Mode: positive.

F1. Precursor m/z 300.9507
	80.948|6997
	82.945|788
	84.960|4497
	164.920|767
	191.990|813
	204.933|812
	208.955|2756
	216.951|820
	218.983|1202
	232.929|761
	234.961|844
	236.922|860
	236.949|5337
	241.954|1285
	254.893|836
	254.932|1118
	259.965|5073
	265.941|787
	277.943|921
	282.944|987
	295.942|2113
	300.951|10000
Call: Likely inorganic or metal-containing ion. Retention time: 35 s.

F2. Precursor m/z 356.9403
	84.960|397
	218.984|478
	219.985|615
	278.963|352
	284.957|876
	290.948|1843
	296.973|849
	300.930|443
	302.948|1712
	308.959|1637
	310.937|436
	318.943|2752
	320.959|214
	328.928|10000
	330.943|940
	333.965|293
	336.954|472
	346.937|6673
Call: Likely inorganic or metal-containing ion. Retention time: 34 s.

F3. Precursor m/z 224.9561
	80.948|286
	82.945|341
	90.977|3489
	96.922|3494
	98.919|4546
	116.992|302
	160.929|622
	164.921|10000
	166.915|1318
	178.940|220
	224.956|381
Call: Likely inorganic or metal-containing ion. Retention time: 38 s.

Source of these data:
Source given for the study: environmental samples
Instrument: Q Exactive
Study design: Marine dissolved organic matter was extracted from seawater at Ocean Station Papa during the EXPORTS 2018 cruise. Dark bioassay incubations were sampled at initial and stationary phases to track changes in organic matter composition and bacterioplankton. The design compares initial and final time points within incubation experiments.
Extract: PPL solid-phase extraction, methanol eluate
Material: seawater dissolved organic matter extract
Setting: dark incubation experiment
Dataset: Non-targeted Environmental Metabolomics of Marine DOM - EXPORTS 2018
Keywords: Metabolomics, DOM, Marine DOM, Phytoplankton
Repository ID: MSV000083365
